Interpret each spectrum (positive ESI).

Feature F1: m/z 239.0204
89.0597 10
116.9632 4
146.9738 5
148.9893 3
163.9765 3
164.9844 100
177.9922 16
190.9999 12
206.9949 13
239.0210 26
Likely iron adduct ion: FeC6H15O6+. tR 0.7 min.

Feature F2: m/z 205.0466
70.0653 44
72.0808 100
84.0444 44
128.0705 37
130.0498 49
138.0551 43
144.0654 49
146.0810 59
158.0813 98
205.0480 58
Small ions: 138.0551 C7H8NO2+, 130.0498 C5H8NO3+, 128.0705 C6H10NO2+, 84.0444 C4H6NO+, 72.0808 C4H10N+, 70.0653 C4H8N+. Possible markers: 84.0444 (glutamate or glutamine fragment), 70.0653 (proline immonium). tR 0.7 min.

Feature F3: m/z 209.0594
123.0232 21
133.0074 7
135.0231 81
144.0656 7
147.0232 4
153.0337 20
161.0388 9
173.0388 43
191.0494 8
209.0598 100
Likely calcium adduct ion: CaC8H13N2O2+. A better scan would help confirm this. tR 0.7 min.

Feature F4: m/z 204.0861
84.0444 16 C4H6NO+
114.0549 14 C5H8NO2+ (C3H6O3 lost)
130.0499 31 C5H8NO3+ (C3H6O2 lost)
140.0705 11 C7H10NO2+ (CH2O2 + H2O lost)
142.0499 32 C6H8NO3+ (C2H6O2 lost)
158.0811 3
168.0654 6 C8H10NO3+ (2 H2O lost)
186.0760 100 C8H12NO4+ (H2O lost)
204.0867 12 precursor
Likely formula C8H13NO5 ([M+H]+, ion C8H14NO5+). tR 0.7 min.

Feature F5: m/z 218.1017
81.0005 100
93.0698 25 C7H9+
116.0706 20 C5H10NO2+
138.1277 59
154.0862 59 C8H12NO2+ (CH2O2 + H2O lost)
159.0764 13
172.0606 23 C7H10NO4+ (C2H6O lost)
172.0966 79 C8H14NO3+ (CH2O2 lost)
200.0905 13
218.1022 46 precursor
Likely formula C9H15NO5 ([M+H]+, ion C9H16NO5+). tR 0.7 min.
Possible structures for C9H15NO5 [M+H]+ (probability): CC(O)C(C(=O)O)N1CCCC1C(=O)O (in silico): 7% | O=C(O)C(CCO)N1CCCC1C(=O)O (in silico): 4% | something else: 89%

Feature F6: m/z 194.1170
58.0654 12 C3H8N+
135.0439 29 C8H7O2+ (C3H9N lost)
194.1175 100 precursor
[M]+ of C11H16NO2; a weak lead is (4-carboxyphenyl)methyl-trimethylazanium, C[N+](C)(C)Cc1ccc(C(=O)O)cc1 or something close to it. tR 0.7 min.
Possible structures for C11H16NO2 [M]+ (probability): (4-carboxyphenyl)methyl-trimethylazanium, C[N+](C)(C)Cc1ccc(C(=O)O)cc1: 50% | (3-carboxyphenyl)methyl-trimethylazanium, C[N+](C)(C)Cc1cccc(C(=O)O)c1: 6% | something else: 44%

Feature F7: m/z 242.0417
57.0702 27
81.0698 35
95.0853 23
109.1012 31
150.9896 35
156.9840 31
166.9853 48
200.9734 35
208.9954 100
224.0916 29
The ion is C8H13KNO5+. This ion alone may not settle the call. tR 0.8 min.

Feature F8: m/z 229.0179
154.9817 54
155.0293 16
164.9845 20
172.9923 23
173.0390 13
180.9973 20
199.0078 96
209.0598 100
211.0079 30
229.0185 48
Losses from the precursor: H2O to 211.0079, CH2O to 199.0078. tR 0.8 min.

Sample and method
Organism: Mandrillus sphinx
Instrument: Q Exactive
Material: feces
Extract: 50% methanol
Method: LC-MS/MS, Q Exactive, DDA
Project: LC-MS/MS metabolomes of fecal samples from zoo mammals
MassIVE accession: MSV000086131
